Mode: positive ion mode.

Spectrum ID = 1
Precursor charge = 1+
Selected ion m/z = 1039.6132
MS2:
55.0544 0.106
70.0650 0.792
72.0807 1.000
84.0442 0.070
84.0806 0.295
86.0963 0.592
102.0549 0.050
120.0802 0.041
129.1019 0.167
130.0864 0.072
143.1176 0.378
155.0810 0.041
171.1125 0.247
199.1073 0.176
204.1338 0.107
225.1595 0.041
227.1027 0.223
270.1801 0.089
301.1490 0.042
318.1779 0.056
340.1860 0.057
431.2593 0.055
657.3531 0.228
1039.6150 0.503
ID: Best ion formula, uncertain: C47H83N12O14+. RT = 256 s.
Fragment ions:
- 55.0544 = C4H7+
- 70.0650 = C4H8N+
- 72.0807 = C4H10N+
- 84.0442 = C4H6NO+
- 84.0806 = C5H10N+
- 86.0963 = C5H12N+
- 102.0549 = C4H8NO2+
- 120.0802 = C8H10N+
- 129.1019 = C6H13N2O+
- 130.0864 = C6H12NO2+
- 143.1176 = C7H15N2O+
- 155.0810 = C7H11N2O2+
- 171.1125 = C8H15N2O2+
- 199.1073 = C9H15N2O3+
- 204.1338 = C8H18N3O3+
- 225.1595 = C12H21N2O2+
- 270.1801 = C13H24N3O3+
- 301.1490 = C11H25O9+
- 340.1860 = C16H26N3O5+
- 1039.6150 = precursor

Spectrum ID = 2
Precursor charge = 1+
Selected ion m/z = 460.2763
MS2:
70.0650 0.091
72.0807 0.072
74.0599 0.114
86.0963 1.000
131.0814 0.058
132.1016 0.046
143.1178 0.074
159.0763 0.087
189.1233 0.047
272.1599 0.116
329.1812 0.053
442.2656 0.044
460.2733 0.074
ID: Best ion formula, uncertain: C20H38N5O7+. RT = 249 s.
Fragment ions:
- 70.0650 = C4H8N+
- 72.0807 = C4H10N+
- 74.0599 = C3H8NO+
- 86.0963 = C5H12N+
- 131.0814 = C5H11N2O2+
- 132.1016 = C6H14NO2+
- 143.1178 = C7H15N2O+
- 159.0763 = C6H11N2O3+
- 189.1233 = C8H17N2O3+
- 272.1599 = C12H22N3O4+
- 329.1812 = C14H25N4O5+
- 442.2656 = C20H36N5O6+
- 460.2733 = precursor

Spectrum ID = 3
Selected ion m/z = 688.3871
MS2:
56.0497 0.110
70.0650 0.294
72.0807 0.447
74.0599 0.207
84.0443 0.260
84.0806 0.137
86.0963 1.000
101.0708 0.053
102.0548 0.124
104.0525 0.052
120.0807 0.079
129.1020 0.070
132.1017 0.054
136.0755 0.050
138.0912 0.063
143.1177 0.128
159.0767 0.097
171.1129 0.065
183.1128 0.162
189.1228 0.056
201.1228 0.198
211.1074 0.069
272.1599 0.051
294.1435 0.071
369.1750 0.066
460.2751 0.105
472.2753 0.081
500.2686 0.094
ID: By mass alone: 171.1129 C8H15N2O2+, 159.0767 C6H11N2O3+, 143.1177 C7H15N2O+, 138.0912 C8H12NO+, 132.1017 C6H14NO2+, 129.1020 C6H13N2O+, 120.0807 C8H10N+, 102.0548 C4H8NO2+, 101.0708 C4H9N2O+, 86.0963 C5H12N+, 84.0806 C5H10N+, 84.0443 C4H6NO+, 74.0599 C3H8NO+, 72.0807 C4H10N+, 70.0650 C4H8N+, 56.0497 C3H6N+. Commonly read as 86.0963 (leucine or isoleucine immonium), 84.0443 (glutamate or glutamine fragment), 70.0650 (proline immonium), though other structures fit. RT = 260 s

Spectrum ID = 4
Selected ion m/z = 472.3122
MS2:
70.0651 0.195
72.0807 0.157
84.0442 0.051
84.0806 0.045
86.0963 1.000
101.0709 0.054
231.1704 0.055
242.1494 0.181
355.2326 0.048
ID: Ion C22H42N5O6+, likely [M+H]+ of C22H41N5O6; structure open. RT = 255 s.
Fragment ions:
- 70.0651 = C4H8N+
- 72.0807 = C4H10N+
- 84.0442 = C4H6NO+
- 84.0806 = C5H10N+
- 86.0963 = C5H12N+
- 101.0709 = C4H9N2O+
- 231.1704 = C11H23N2O3+
- 242.1494 = C11H20N3O3+
- 355.2326 = C17H31N4O4+

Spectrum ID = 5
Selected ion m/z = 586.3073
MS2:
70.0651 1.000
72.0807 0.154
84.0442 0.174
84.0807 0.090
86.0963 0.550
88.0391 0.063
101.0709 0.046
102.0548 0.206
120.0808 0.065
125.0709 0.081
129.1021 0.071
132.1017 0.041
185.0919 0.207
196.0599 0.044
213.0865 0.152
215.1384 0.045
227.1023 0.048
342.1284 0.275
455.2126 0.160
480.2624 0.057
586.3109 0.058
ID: Tentatively CCC(C)C(NC(=O)C(CC(=O)O)NC(=O)C(NC(=O)C1CCCN1C(=O)C(N)CCC(=O)O)C(C)CC)C(=O)O or a related isomer (C26H43N5O10, [M+H]+). Likely class: Polypeptides. RT = 253 s.
Fragment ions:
- 70.0651 = C4H8N+
- 72.0807 = C4H10N+
- 84.0442 = C4H6NO+
- 84.0807 = C5H10N+
- 86.0963 = C5H12N+
- 88.0391 = C3H6NO2+
- 101.0709 = C4H9N2O+
- 102.0548 = C4H8NO2+
- 120.0808 = C8H10N+
- 125.0709 = C6H9N2O+
- 129.1021 = C6H13N2O+
- 132.1017 = C6H14NO2+
- 185.0919 = C8H13N2O3+
- 196.0599 = C9H10NO4+
- 213.0865 = C9H13N2O4+
- 215.1384 = C10H19N2O3+
- 227.1023 = C10H15N2O4+
- 342.1284 = C14H20N3O7+
- 455.2126 = C20H31N4O8+
- 586.3109 = precursor

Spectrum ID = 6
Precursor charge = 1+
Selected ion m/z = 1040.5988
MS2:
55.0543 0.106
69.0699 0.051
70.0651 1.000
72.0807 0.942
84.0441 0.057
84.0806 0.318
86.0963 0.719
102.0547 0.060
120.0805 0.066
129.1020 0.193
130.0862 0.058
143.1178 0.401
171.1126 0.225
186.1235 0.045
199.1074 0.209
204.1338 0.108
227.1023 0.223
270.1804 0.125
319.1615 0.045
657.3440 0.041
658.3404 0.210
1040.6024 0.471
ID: By mass alone: 171.1126 C8H15N2O2+, 143.1178 C7H15N2O+, 130.0862 C6H12NO2+, 129.1020 C6H13N2O+, 120.0805 C8H10N+, 102.0547 C4H8NO2+, 86.0963 C5H12N+, 84.0806 C5H10N+, 84.0441 C4H6NO+, 72.0807 C4H10N+, 70.0651 C4H8N+, 69.0699 C5H9+, 55.0543 C4H7+. Commonly read as 86.0963 (leucine or isoleucine immonium), 84.0806 (lysine or pipecolate immonium), 70.0651 (proline immonium), though other structures fit. RT = 260 s

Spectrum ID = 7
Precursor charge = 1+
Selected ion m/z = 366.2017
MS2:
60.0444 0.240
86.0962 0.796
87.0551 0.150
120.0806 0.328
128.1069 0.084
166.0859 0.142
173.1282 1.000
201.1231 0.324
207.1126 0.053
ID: Tentatively Ser-Leu-Phe, CC(C)CC(NC(=O)C(N)CO)C(=O)NC(Cc1ccccc1)C(=O)O or a related isomer (C18H27N3O5, [M+H]+). RT = 252 s.
Structure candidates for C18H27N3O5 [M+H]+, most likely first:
- Ser-Leu-Phe, CC(C)CC(NC(=O)C(N)CO)C(=O)NC(Cc1ccccc1)C(=O)O: 26%
- Ser-Ile-Phe, CCC(C)C(NC(=O)C(N)CO)C(=O)NC(Cc1ccccc1)C(=O)O: 7%
- something else: 67%
Fragment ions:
- 60.0444 = C2H6NO+
- 86.0962 = C5H12N+
- 87.0551 = C3H7N2O+
- 120.0806 = C8H10N+
- 128.1069 = C7H14NO+
- 166.0859 = C9H12NO2+
- 173.1282 = C8H17N2O2+
- 201.1231 = C9H17N2O3+
- 207.1126 = C11H15N2O2+

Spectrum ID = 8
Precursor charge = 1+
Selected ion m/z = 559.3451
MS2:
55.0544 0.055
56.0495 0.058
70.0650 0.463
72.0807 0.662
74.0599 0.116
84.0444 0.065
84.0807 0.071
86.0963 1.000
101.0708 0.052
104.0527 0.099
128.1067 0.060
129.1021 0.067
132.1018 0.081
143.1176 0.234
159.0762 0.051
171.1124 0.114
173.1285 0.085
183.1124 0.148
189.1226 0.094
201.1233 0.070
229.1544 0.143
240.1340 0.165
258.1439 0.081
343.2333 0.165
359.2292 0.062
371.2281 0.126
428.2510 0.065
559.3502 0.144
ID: Ion C25H47N6O8+, likely [M+H]+ of C25H46N6O8; structure open. This scan alone may not settle the call. RT = 256 s.
Fragment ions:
- 55.0544 = C4H7+
- 56.0495 = C3H6N+
- 70.0650 = C4H8N+
- 72.0807 = C4H10N+
- 74.0599 = C3H8NO+
- 84.0444 = C4H6NO+
- 84.0807 = C5H10N+
- 86.0963 = C5H12N+
- 101.0708 = C4H9N2O+
- 128.1067 = C7H14NO+
- 129.1021 = C6H13N2O+
- 132.1018 = C6H14NO2+
- 143.1176 = C7H15N2O+
- 159.0762 = C6H11N2O3+
- 171.1124 = C8H15N2O2+
- 173.1285 = C8H17N2O2+
- 183.1124 = C9H15N2O2+
- 189.1226 = C8H17N2O3+
- 201.1233 = C9H17N2O3+
- 229.1544 = C11H21N2O3+
- 240.1340 = C11H18N3O3+
- 258.1439 = C11H20N3O4+
- 343.2333 = C16H31N4O4+
- 359.2292 = C16H31N4O5+
- 371.2281 = C17H31N4O5+
- 559.3502 = precursor

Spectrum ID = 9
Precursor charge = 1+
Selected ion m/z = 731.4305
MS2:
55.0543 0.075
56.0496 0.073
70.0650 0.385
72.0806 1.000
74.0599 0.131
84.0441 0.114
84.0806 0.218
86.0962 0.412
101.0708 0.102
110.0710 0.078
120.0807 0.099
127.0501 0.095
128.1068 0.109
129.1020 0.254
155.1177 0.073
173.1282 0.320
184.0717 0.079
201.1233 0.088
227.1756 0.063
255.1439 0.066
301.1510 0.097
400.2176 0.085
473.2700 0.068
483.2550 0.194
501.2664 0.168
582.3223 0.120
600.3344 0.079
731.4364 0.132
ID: Ion C32H59N8O11+, likely [M+H]+ of C32H58N8O11; structure open. RT = 252 s.
Fragment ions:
- 55.0543 = C4H7+
- 56.0496 = C3H6N+
- 70.0650 = C4H8N+
- 72.0806 = C4H10N+
- 74.0599 = C3H8NO+
- 84.0441 = C4H6NO+
- 84.0806 = C5H10N+
- 86.0962 = C5H12N+
- 101.0708 = C4H9N2O+
- 110.0710 = C5H8N3+
- 120.0807 = C8H10N+
- 127.0501 = C5H7N2O2+
- 128.1068 = C7H14NO+
- 129.1020 = C6H13N2O+
- 155.1177 = C8H15N2O+
- 173.1282 = C8H17N2O2+
- 184.0717 = C7H10N3O3+
- 201.1233 = C9H17N2O3+
- 227.1756 = C12H23N2O2+
- 501.2664 = C21H37N6O8+
- 582.3223 = C26H44N7O8+
- 600.3344 = C26H46N7O9+
- 731.4364 = precursor

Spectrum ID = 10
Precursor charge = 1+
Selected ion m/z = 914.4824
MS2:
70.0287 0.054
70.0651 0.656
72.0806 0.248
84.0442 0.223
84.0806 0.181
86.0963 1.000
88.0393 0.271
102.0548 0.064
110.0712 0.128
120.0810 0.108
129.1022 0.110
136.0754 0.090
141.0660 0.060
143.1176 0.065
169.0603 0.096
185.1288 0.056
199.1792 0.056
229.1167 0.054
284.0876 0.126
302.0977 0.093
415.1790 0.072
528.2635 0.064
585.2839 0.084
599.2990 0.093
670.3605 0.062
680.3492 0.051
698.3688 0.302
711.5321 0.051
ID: Best ion formula, uncertain: C40H68N9O15+. RT = 261 s.
Fragment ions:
- 70.0287 = C3H4NO+
- 70.0651 = C4H8N+
- 72.0806 = C4H10N+
- 84.0442 = C4H6NO+
- 84.0806 = C5H10N+
- 86.0963 = C5H12N+
- 88.0393 = C3H6NO2+
- 102.0548 = C4H8NO2+
- 110.0712 = C5H8N3+
- 120.0810 = C8H10N+
- 129.1022 = C6H13N2O+
- 136.0754 = C8H10NO+
- 141.0660 = C6H9N2O2+
- 143.1176 = C7H15N2O+
- 169.0603 = C7H9N2O3+
- 185.1288 = C9H17N2O2+
- 302.0977 = C11H16N3O7+
- 670.3605 = C26H52N7O13+

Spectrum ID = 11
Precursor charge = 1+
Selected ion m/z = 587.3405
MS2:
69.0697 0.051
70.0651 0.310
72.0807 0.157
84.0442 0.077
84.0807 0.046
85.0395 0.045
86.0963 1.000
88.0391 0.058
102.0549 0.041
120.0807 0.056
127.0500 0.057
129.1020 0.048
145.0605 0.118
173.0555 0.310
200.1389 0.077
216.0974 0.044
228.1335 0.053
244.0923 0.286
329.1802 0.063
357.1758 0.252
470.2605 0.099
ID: Best ion formula, uncertain: C26H47N6O9+. RT = 258 s.
Fragment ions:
- 69.0697 = C5H9+
- 70.0651 = C4H8N+
- 72.0807 = C4H10N+
- 84.0442 = C4H6NO+
- 84.0807 = C5H10N+
- 85.0395 = C3H5N2O+
- 86.0963 = C5H12N+
- 88.0391 = C3H6NO2+
- 102.0549 = C4H8NO2+
- 120.0807 = C8H10N+
- 127.0500 = C5H7N2O2+
- 129.1020 = C6H13N2O+
- 145.0605 = C5H9N2O3+
- 173.0555 = C6H9N2O4+
- 200.1389 = C9H18N3O2+
- 216.0974 = C8H14N3O4+
- 228.1335 = C10H18N3O3+
- 244.0923 = C9H14N3O5+
- 357.1758 = C15H25N4O6+
- 470.2605 = C21H36N5O7+

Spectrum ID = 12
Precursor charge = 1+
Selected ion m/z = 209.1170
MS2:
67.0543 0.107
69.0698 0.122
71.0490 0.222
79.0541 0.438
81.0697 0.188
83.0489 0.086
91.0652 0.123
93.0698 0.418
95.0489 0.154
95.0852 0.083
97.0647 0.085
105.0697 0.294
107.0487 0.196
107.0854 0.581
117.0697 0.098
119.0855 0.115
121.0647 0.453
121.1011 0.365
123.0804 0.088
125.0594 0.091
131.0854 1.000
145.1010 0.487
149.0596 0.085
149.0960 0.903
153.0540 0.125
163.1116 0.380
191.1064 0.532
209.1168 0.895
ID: Tentatively 12-hydroxyjasmonic acid, O=C(O)CC1CCC(=O)C1CC=CCCO or a related isomer (C12H18O4, [M+H-H2O]+). RT = 254 s.
Structure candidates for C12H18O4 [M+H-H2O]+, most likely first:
- 12-hydroxyjasmonic acid, O=C(O)CC1CCC(=O)C1CC=CCCO: 23%
- 4'-hydroxyjasmonic acid, CC(O)C=CCC1C(=O)CCC1CC(=O)O: 6%
- something else: 71%
Fragment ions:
- 67.0543 = C5H7+
- 69.0698 = C5H9+
- 71.0490 = C4H7O+
- 79.0541 = C6H7+
- 81.0697 = C6H9+
- 83.0489 = C5H7O+
- 93.0698 = C7H9+
- 95.0489 = C6H7O+
- 95.0852 = C7H11+
- 97.0647 = C6H9O+
- 105.0697 = C8H9+
- 107.0487 = C7H7O+
- 107.0854 = C8H11+
- 117.0697 = C9H9+
- 119.0855 = C9H11+
- 121.0647 = C8H9O+
- 121.1011 = C9H13+
- 123.0804 = C8H11O+
- 125.0594 = C7H9O2+
- 131.0854 = C10H11+
- 145.1010 = C11H13+
- 149.0596 = C9H9O2+
- 149.0960 = C10H13O+
- 153.0540 = C8H9O3+
- 163.1116 = C11H15O+
- 191.1064 = C12H15O2+
- 209.1168 = precursor

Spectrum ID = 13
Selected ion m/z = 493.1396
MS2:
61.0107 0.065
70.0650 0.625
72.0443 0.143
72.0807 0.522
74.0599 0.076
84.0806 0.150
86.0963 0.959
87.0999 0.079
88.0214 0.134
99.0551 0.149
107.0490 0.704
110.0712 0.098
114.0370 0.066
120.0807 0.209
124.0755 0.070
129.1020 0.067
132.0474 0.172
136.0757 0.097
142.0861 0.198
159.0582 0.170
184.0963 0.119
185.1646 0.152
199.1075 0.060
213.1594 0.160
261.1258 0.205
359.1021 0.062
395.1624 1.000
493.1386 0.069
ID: Ion C19H30N2O9PS+, likely [M+H]+ of C19H29N2O9PS; structure open. RT = 251 s.
Structure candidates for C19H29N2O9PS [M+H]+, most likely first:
- CC(C)(COP(=O)(O)O)C(O)C(=O)NCCC(=O)NCCSC(=O)Cc1ccc(O)cc1 (in silico): 20%
- something else: 80%
Fragment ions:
- 61.0107 = C2H5S+
- 70.0650 = C4H8N+
- 72.0443 = C3H6NO+
- 72.0807 = C4H10N+
- 74.0599 = C3H8NO+
- 84.0806 = C5H10N+
- 86.0963 = C5H12N+
- 88.0214 = C3H6NS+
- 99.0551 = C4H7N2O+
- 107.0490 = C7H7O+
- 114.0370 = C5H8NS+
- 120.0807 = C8H10N+
- 124.0755 = C7H10NO+
- 129.1020 = C6H13N2O+
- 132.0474 = C5H10NOS+
- 136.0757 = C8H10NO+
- 142.0861 = C7H12NO2+
- 159.0582 = C6H11N2OS+
- 184.0963 = C9H14NO3+
- 185.1646 = C10H21N2O+
- 199.1075 = C9H15N2O3+
- 213.1594 = C11H21N2O2+
- 261.1258 = C11H21N2O3S+
- 359.1021 = C11H24N2O7PS+
- 395.1624 = C19H27N2O5S+
- 493.1386 = precursor

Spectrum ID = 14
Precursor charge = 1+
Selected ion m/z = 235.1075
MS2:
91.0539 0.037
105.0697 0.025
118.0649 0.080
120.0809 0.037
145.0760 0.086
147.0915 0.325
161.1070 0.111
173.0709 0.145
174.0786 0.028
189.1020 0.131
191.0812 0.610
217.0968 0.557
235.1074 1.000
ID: Tentatively 4-(2-hydroxyethyl)-6,7-dimethyl-1H-quinoxaline-2,3-dione, Cc1cc2[nH]c(=O)c(=O)n(CCO)c2cc1C (C12H14N2O3, [M+H]+). Likely class: Diazanaphthalenes. RT = 258 s.
Structure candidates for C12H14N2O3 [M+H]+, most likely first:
- 4-(2-hydroxyethyl)-6,7-dimethyl-1H-quinoxaline-2,3-dione, Cc1cc2[nH]c(=O)c(=O)n(CCO)c2cc1C: 59%
- something else: 41%
Fragment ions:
- 91.0539 = C7H7+
- 105.0697 = C8H9+
- 118.0649 = C8H8N+
- 120.0809 = C8H10N+
- 145.0760 = C9H9N2+
- 147.0915 = C9H11N2+
- 161.1070 = C10H13N2+
- 173.0709 = C10H9N2O+
- 189.1020 = C11H13N2O+
- 191.0812 = C10H11N2O2+
- 217.0968 = C12H13N2O2+
- 235.1074 = precursor

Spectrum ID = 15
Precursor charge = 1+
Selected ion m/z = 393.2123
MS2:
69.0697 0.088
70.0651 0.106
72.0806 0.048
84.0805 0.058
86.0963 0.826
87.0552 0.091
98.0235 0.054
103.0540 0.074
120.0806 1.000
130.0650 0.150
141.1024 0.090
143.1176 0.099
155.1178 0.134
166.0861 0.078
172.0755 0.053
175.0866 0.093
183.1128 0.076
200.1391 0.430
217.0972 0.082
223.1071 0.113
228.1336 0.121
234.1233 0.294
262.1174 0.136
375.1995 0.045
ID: Tentatively Asn-Ile-Phe, CCC(C)C(NC(=O)C(N)CC(N)=O)C(=O)NC(Cc1ccccc1)C(=O)O or a related isomer (C19H28N4O5, [M+H]+). Likely class: Polypeptides. RT = 248 s.
Structure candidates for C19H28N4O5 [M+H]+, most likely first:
- Asn-Ile-Phe, CCC(C)C(NC(=O)C(N)CC(N)=O)C(=O)NC(Cc1ccccc1)C(=O)O: 9%
- Asn-Leu-Phe, CC(C)CC(NC(=O)C(N)CC(N)=O)C(=O)NC(Cc1ccccc1)C(=O)O: 8%
- something else: 83%
Fragment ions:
- 69.0697 = C5H9+
- 70.0651 = C4H8N+
- 72.0806 = C4H10N+
- 84.0805 = C5H10N+
- 86.0963 = C5H12N+
- 87.0552 = C3H7N2O+
- 98.0235 = C4H4NO2+
- 103.0540 = C8H7+
- 120.0806 = C8H10N+
- 130.0650 = C9H8N+
- 141.1024 = C7H13N2O+
- 143.1176 = C7H15N2O+
- 155.1178 = C8H15N2O+
- 166.0861 = C9H12NO2+
- 172.0755 = C11H10NO+
- 175.0866 = C10H11N2O+
- 183.1128 = C9H15N2O2+
- 200.1391 = C9H18N3O2+
- 217.0972 = C12H13N2O2+
- 223.1071 = C11H15N2O3+
- 228.1336 = C10H18N3O3+
- 234.1233 = C12H16N3O2+
- 262.1174 = C13H16N3O3+

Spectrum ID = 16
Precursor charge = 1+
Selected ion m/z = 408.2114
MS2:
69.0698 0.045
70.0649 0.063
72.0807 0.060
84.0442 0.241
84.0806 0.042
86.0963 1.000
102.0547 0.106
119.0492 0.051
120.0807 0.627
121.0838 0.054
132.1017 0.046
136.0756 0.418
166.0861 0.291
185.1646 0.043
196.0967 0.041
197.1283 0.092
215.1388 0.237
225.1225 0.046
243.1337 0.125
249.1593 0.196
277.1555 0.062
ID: Ion C20H30N3O6+, likely [M+H]+ of C20H29N3O6; structure open. RT = 253 s.
Structure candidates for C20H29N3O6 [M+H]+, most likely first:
- Glu-Leu-Phe, CC(C)CC(NC(=O)C(N)CCC(=O)O)C(=O)NC(Cc1ccccc1)C(=O)O: 8%
- Glu-Ile-Phe, CCC(C)C(NC(=O)C(N)CCC(=O)O)C(=O)NC(Cc1ccccc1)C(=O)O: 3%
- something else: 89%
Fragment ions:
- 69.0698 = C5H9+
- 70.0649 = C4H8N+
- 72.0807 = C4H10N+
- 84.0442 = C4H6NO+
- 84.0806 = C5H10N+
- 86.0963 = C5H12N+
- 102.0547 = C4H8NO2+
- 119.0492 = C8H7O+
- 120.0807 = C8H10N+
- 132.1017 = C6H14NO2+
- 136.0756 = C8H10NO+
- 166.0861 = C9H12NO2+
- 185.1646 = C10H21N2O+
- 196.0967 = C10H14NO3+
- 197.1283 = C10H17N2O2+
- 215.1388 = C10H19N2O3+
- 225.1225 = C11H17N2O3+
- 243.1337 = C11H19N2O4+
- 249.1593 = C14H21N2O2+

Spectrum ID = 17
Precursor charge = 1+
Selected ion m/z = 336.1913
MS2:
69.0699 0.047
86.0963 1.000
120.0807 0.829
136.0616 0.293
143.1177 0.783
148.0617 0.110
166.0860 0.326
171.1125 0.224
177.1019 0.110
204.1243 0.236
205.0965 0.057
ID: Tentatively Gly-Leu-Phe, CC(C)CC(NC(=O)CN)C(=O)NC(Cc1ccccc1)C(=O)O or a related isomer (C17H25N3O4, [M+H]+). RT = 256 s.
Structure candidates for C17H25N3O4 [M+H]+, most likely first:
- Gly-Ile-Phe, CCC(C)C(NC(=O)CN)C(=O)NC(Cc1ccccc1)C(=O)O: 22%
- Gly-Leu-Phe, CC(C)CC(NC(=O)CN)C(=O)NC(Cc1ccccc1)C(=O)O: 19%
- something else: 59%
Fragment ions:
- 69.0699 = C5H9+
- 86.0963 = C5H12N+
- 120.0807 = C8H10N+
- 143.1177 = C7H15N2O+
- 166.0860 = C9H12NO2+
- 171.1125 = C8H15N2O2+
- 177.1019 = C10H13N2O+
- 205.0965 = C11H13N2O2+

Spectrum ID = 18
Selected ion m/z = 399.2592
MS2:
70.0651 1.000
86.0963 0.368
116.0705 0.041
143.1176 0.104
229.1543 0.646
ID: Tentatively CCC(C)C(NC(=O)C1CCCN1C(=O)C(NC(=O)C(C)N)C(C)C)C(=O)O or a related isomer (C19H34N4O5, [M+H]+). RT = 257 s.
Structure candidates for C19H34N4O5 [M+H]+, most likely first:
- CCC(C)C(NC(=O)C1CCCN1C(=O)C(NC(=O)C(C)N)C(C)C)C(=O)O: 36%
- CC(C)CC(NC(=O)C1CCCN1C(=O)C(NC(=O)C(C)N)C(C)C)C(=O)O (in silico): 3%
- something else: 61%
Fragment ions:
- 70.0651 = C4H8N+
- 86.0963 = C5H12N+
- 116.0705 = C5H10NO2+
- 143.1176 = C7H15N2O+
- 229.1543 = C11H21N2O3+

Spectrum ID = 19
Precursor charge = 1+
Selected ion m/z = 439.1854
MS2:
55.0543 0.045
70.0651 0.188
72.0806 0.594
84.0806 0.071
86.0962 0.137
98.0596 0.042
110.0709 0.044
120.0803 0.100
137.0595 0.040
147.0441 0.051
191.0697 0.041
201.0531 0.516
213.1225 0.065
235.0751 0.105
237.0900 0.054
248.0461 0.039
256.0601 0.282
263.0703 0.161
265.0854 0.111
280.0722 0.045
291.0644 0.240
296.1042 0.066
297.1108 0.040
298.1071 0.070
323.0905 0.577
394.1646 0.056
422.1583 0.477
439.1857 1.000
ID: Ion C24H27N2O6+, likely [M+H]+ of C24H26N2O6; structure open. This scan alone may not settle the call. RT = 251 s.
Fragment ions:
- 55.0543 = C4H7+
- 70.0651 = C4H8N+
- 72.0806 = C4H10N+
- 84.0806 = C5H10N+
- 86.0962 = C5H12N+
- 98.0596 = C5H8NO+
- 120.0803 = C8H10N+
- 137.0595 = C8H9O2+
- 147.0441 = C9H7O2+
- 191.0697 = C11H11O3+
- 213.1225 = C10H17N2O3+
- 235.0751 = C16H11O2+
- 237.0900 = C16H13O2+
- 256.0601 = C14H10NO4+
- 263.0703 = C17H11O3+
- 265.0854 = C17H13O3+
- 291.0644 = C18H11O4+
- 296.1042 = C18H16O4+•
- 297.1108 = C18H17O4+
- 298.1071 = C17H16NO4+
- 323.0905 = C19H15O5+
- 394.1646 = C23H24NO5+
- 422.1583 = C24H24NO6+
- 439.1857 = precursor

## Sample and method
Sample origin: Mus musculus
Instrument: Q Exactive
Preparation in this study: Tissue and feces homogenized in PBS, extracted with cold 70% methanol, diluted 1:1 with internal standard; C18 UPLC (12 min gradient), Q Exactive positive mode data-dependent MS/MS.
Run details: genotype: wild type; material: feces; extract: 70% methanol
Dataset: BAAT knockout mouse metabolome
